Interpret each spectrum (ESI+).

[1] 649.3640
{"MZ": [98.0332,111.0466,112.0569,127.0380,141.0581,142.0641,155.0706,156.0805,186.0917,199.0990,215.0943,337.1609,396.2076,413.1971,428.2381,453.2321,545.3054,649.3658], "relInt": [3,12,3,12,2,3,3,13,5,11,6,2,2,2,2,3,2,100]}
No confident formula. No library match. Observed at 8.2 min.

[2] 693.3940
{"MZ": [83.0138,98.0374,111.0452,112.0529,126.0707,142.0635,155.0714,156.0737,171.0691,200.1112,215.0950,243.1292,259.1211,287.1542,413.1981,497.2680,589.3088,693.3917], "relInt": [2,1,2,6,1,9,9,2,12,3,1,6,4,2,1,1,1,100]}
By mass alone: 155.0714 C8H11O3+, 111.0452 C6H7O2+, 83.0138 C4H3O2+. No confident formula. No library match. Observed at 8.1 min.

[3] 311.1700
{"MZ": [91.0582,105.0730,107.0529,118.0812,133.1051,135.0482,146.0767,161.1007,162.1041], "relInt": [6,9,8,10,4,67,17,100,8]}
Tentative formulas, best first: C17H27O3S+ (score 0.37, explains 74%). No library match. Observed at 9.3 min.

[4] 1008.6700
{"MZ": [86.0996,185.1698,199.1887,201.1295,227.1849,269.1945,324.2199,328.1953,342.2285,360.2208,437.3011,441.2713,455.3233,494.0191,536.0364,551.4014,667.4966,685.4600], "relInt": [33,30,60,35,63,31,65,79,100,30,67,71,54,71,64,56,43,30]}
Ion C51H90N7O13+, likely [M+H]+ of C51H89N7O13; structure open. Likely class: Peptidomimetics. Observed at 9.5 min.
Annotated peaks: 201.1295 C14H17O+; 269.1945 C8H25N6O4+; 328.1953 C9H26N7O6+; 437.3011 C19H41N4O7+
Chance of each structure for C51H89N7O13 [M+H]+: Surfactin A, CC(C)CCCCCCCC1CC(=O)NC(CCC(=O)O)C(=O)NC(CC(C)C)C(=O)NC(CC(C)C)C(=O)NC(C(C)C)C(=O)NC(CC(=O)O)C(=O)NC(CC(C)C)C(=O)NC(CC(C)C)C(=O)O1 (30%); CCC(C)CCCCCCC1CC(=O)NC(CCC(=O)O)C(=O)NC(CC(C)C)C(=O)NC(CC(C)C)C(=O)NC(C(C)C)C(=O)NC(CC(=O)O)C(=O)NC(CC(C)C)C(=O)NC(CC(C)C)C(=O)O1 (13%); something else (57%)

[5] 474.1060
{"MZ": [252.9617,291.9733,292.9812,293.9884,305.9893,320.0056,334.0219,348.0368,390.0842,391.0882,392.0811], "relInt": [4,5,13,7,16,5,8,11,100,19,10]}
Tentative formulas, best first: C23H21FNO7S+ (score 0.27, explains 98%). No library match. Observed at 9.5 min.

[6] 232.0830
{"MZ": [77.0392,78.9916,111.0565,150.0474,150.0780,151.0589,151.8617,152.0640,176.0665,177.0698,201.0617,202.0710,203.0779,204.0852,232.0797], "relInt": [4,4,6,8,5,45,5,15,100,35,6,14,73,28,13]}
Precursor loses CH2O to 202.0710. By mass alone: 111.0565 C5H7N2O+. No confident formula. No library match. Observed at 9.7 min.

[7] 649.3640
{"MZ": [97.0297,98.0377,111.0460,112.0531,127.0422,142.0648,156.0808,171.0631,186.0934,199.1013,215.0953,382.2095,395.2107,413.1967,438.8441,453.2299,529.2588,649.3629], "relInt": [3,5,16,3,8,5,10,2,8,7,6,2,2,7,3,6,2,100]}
By mass alone: 97.0297 C5H5O2+. No confident formula. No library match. Observed at 8.2 min.

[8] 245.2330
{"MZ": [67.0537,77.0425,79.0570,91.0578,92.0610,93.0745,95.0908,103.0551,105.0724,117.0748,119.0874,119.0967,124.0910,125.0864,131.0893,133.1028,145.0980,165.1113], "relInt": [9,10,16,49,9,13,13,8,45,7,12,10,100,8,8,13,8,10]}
No confident formula. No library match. Observed at 9.8 min.

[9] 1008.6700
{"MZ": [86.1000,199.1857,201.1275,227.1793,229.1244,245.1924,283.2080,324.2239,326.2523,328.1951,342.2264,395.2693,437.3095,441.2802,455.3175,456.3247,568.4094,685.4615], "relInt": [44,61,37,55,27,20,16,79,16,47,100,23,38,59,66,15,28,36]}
Ion C51H90N7O13+, likely [M+H]+ of C51H89N7O13; structure open. A better scan would help confirm this. Observed at 9.4 min.
Annotated peaks: 201.1275 C12H15N3+•; 229.1244 C15H17O2+; 245.1924 C17H25O+; 283.2080 C20H27O+; 326.2523 C11H32N7O4+; 328.1951 C9H26N7O6+; 456.3247 C27H42N3O3+
Chance of each structure for C51H89N7O13 [M+H]+: Surfactin A, CC(C)CCCCCCCC1CC(=O)NC(CCC(=O)O)C(=O)NC(CC(C)C)C(=O)NC(CC(C)C)C(=O)NC(C(C)C)C(=O)NC(CC(=O)O)C(=O)NC(CC(C)C)C(=O)NC(CC(C)C)C(=O)O1 (30%); CCC(C)CCCCCCC1CC(=O)NC(CCC(=O)O)C(=O)NC(CC(C)C)C(=O)NC(CC(C)C)C(=O)NC(C(C)C)C(=O)NC(CC(=O)O)C(=O)NC(CC(C)C)C(=O)NC(CC(C)C)C(=O)O1 (9%); something else (61%)

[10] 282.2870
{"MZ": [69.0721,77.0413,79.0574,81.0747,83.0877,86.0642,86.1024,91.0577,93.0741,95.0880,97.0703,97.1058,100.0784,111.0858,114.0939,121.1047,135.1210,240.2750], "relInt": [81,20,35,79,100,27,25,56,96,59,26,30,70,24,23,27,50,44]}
Precursor loses C2H2O to 240.2750. No confident formula. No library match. Observed at 9.4 min.

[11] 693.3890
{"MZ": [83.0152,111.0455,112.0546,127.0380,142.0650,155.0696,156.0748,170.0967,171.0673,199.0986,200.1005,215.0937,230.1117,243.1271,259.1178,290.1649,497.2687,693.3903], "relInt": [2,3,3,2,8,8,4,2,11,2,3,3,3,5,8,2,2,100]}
By mass alone: 111.0455 C6H7O2+. No confident formula. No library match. Observed at 8.3 min.

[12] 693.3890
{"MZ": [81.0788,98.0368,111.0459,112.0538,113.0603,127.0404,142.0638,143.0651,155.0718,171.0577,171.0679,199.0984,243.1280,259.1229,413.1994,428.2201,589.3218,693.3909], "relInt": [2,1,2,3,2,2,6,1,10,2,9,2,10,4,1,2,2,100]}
By mass alone: 155.0718 C8H11O3+, 127.0404 C6H7O3+, 113.0603 C6H9O2+. No confident formula. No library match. Observed at 8.2 min.

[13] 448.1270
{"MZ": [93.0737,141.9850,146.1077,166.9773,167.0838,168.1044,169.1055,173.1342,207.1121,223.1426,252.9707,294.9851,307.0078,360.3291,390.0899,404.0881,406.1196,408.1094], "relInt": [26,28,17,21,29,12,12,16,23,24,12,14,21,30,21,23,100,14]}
By mass alone: 173.1342 C13H17+. No confident formula. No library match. Observed at 10.1 min.

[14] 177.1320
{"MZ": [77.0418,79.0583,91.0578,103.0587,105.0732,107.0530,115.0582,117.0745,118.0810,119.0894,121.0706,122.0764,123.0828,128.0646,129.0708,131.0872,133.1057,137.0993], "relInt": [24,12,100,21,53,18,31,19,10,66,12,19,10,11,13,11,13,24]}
No confident formula. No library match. Observed at 9.5 min.

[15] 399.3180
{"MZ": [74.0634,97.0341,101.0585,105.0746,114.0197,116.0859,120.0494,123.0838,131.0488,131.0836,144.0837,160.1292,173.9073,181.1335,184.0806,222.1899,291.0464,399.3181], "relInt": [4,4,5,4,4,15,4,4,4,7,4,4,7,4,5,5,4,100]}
By mass alone: 114.0197 C4H4NO3+. No confident formula. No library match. Observed at 8.5 min.

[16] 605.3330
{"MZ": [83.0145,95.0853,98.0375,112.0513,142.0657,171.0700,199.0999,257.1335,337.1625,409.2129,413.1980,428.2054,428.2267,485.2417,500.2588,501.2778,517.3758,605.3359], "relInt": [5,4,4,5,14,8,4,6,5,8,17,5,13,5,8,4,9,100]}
By mass alone: 142.0657 C10H8N+, 112.0513 C4H6N3O+. No confident formula. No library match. Observed at 8.4 min.

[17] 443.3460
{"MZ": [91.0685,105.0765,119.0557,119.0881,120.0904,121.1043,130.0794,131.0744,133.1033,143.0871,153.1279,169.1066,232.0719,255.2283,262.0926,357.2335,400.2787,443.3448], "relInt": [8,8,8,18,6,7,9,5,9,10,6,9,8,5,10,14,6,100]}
By mass alone: 143.0871 C11H11+. No confident formula. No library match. Observed at 8.5 min.

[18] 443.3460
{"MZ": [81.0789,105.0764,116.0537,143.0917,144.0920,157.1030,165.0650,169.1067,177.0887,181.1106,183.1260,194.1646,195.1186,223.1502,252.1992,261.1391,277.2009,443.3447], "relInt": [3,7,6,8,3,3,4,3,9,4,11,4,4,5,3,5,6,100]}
By mass alone: 157.1030 C12H13+. No confident formula. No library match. Observed at 8.5 min.

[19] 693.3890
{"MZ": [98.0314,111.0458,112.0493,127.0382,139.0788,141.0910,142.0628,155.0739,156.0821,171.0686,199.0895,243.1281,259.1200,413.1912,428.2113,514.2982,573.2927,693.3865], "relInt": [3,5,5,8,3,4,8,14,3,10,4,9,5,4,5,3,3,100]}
By mass alone: 156.0821 C11H10N+. No confident formula. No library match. Observed at 8.3 min.

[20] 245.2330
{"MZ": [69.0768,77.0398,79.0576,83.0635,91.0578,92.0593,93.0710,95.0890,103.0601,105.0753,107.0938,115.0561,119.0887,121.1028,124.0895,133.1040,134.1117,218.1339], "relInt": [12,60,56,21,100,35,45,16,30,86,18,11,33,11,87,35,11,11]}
No confident formula. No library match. Observed at 9.8 min.

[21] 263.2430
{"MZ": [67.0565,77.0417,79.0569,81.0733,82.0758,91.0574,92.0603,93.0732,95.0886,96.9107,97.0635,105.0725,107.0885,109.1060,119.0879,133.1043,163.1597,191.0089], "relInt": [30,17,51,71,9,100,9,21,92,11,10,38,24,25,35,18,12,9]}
No confident formula. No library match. Observed at 9.8 min.

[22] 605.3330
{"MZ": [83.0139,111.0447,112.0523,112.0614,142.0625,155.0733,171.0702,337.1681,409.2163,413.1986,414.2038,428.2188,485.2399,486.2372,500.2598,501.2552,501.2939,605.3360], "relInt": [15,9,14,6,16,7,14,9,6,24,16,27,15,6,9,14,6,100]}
By mass alone: 111.0447 C6H7O2+, 83.0139 C4H3O2+. No confident formula. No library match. Observed at 8.4 min.

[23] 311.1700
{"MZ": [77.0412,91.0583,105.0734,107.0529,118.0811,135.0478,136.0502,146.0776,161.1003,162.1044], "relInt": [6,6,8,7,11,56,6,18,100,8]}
Tentative formulas, best first: C17H27O3S+ (score 0.80, explains 70%). If C17H27O3S+: assigned ions: 161.1003 C8H17OS+, 135.0478 C5H11O2S+, 107.0529 C4H11OS+, 105.0734 C5H13S+, 91.0583 C4H11S+. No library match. Observed at 9.3 min.

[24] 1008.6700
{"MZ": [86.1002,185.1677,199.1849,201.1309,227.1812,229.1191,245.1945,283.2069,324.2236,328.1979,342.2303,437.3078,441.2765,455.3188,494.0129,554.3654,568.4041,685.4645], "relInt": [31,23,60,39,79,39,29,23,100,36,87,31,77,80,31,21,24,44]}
Ion C51H90N7O13+, likely [M+H]+ of C51H89N7O13; structure open. A better scan would help confirm this. Observed at 9.4 min.
Annotated peaks: 227.1812 C17H23+; 229.1191 C10H17N2O4+; 283.2069 C20H27O+; 328.1979 C13H30NO8+; 437.3078 C29H41O3+; 568.4041 C35H54NO5+; 685.4645 C31H65N4O12+
Chance of each structure for C51H89N7O13 [M+H]+: Surfactin A, CC(C)CCCCCCCC1CC(=O)NC(CCC(=O)O)C(=O)NC(CC(C)C)C(=O)NC(CC(C)C)C(=O)NC(C(C)C)C(=O)NC(CC(=O)O)C(=O)NC(CC(C)C)C(=O)NC(CC(C)C)C(=O)O1 (30%); CCC(C)CCCCCCC1CC(=O)NC(CCC(=O)O)C(=O)NC(CC(C)C)C(=O)NC(CC(C)C)C(=O)NC(C(C)C)C(=O)NC(CC(=O)O)C(=O)NC(CC(C)C)C(=O)NC(CC(C)C)C(=O)O1 (9%); something else (61%)

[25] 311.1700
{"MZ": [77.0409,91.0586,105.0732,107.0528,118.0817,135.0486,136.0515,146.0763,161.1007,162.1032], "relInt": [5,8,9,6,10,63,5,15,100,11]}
Tentative formulas, best first: C17H27O3S+ (score 0.38, explains 62%). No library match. Observed at 9.3 min.

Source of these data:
Organism: Bacillus velezensis and Rhizoctonia solani
Mass spectrometer: Xevo G2 Q-Tof
Study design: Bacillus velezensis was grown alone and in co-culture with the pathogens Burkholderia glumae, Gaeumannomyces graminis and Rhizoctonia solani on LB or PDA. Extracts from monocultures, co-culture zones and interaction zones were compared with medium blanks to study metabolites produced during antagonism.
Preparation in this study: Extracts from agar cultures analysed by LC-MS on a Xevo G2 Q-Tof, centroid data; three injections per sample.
Treatment: co-culture with R. solani
Setting: interaction zone
Project: Cocultivos B. velezensis contra patogenos B. glumae, G. graminis y R. solani
Repository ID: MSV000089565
